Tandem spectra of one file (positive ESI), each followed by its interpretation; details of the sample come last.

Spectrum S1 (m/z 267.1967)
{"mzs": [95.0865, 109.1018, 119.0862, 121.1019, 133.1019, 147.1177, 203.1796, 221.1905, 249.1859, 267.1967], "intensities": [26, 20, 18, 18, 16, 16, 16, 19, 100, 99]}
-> Neutral losses: H2O to 249.1859. The ion is C16H27O3+. RT 307 s. CE 25.

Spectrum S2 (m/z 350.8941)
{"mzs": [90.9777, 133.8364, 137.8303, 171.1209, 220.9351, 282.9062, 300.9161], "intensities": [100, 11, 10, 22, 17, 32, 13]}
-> Reads as inorganic or metal-containing ion. RT 307 s. CE 25.

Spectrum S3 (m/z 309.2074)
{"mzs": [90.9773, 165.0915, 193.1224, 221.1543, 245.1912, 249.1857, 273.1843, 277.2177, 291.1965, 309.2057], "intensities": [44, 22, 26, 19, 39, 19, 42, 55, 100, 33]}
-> Neutral losses: CH2O2 + H2O to 245.1912. The ion is C18H29O4+. RT 308 s. CE 25.

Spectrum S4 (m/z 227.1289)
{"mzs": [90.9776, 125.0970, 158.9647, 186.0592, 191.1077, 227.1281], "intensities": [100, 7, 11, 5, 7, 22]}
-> Fragment formulas: 191.1077 C12H15O2+, 125.0970 C8H13O+. Best ion formula, uncertain: C12H19O4+. Possibly formed in the source. Some main peaks are unassigned, so the spectrum may be mixed. The spectrum may be mixed. RT 308 s. CE 25.

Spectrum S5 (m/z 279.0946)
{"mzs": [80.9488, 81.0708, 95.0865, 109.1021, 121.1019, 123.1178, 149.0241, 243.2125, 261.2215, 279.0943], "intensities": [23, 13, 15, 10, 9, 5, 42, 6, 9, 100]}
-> Best ion formula, uncertain: C18H16OP+. The call may need more than this one scan. The spectrum may be mixed. RT 308 s. CE 25.

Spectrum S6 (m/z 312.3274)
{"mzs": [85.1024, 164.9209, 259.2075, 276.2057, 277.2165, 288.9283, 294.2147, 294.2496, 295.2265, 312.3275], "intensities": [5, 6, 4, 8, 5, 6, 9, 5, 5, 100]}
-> Best ion formula, uncertain: C20H42NO+. This scan alone may not settle the call. The spectrum may be mixed. RT 308 s. CE 25.

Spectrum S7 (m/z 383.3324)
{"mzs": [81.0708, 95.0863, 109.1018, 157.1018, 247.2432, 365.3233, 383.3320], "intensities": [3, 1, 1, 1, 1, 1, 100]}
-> Neutral losses: H2O to 365.3233. Assigned ions: 365.3233 C27H41+, 247.2432 C18H31+, 95.0863 C7H11+, 81.0708 C6H9+. Tentatively 3,5-cholestadien-7-one, CC(C)CCCC(C)C1CCC2C3C(=O)C=C4C=CCCC4(C)C3CCC12C (C27H42O, [M+H]+). Likely class: Steroids and steroid derivatives. RT 308 s. CE 25.
Candidates, with the chance of each: 3,5-cholestadien-7-one, CC(C)CCCC(C)C1CCC2C3C(=O)C=C4C=CCCC4(C)C3CCC12C as [M+H]+ 0.51; CC(C)CCCC(C)C1CCC2C3=CC=C4CC(=O)CCC4(C)C3CCC21C as [M+H]+ 0.13; 7-Oxocholesterol, CC(C)CCCC(C)C1CCC2C3C(=O)C=C4CC(O)CCC4(C)C3CCC12C as [M+H-H2O]+ 0.04; CC(C)CCCC(C)C1CCC2C3C(C=O)=C4C=CCCC4(C)C3CCC12C as [M+H]+ 0.04; none of these 0.28

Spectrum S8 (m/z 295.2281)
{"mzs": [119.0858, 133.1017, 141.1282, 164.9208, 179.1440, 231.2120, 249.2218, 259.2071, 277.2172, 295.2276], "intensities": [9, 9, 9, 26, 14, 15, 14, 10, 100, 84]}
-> Neutral losses: CH2O2 + H2O to 231.2120. The ion is C18H31O3+. RT 308 s. CE 25.

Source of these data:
Organism: Mus musculus
Instrument: Thermo Q Exactive Plus Orbitrap
Sample metadata: time: 16 weeks; treatment: normal diet; material: liver; genotype: LBP overexpression knock-in (LBP KI/KI); method: positive mode, reversed phase C18; chromatography: Reversed phase; ACQUITY UPLC CSH C18 (100 x 2.1mm,1.7um)
Study: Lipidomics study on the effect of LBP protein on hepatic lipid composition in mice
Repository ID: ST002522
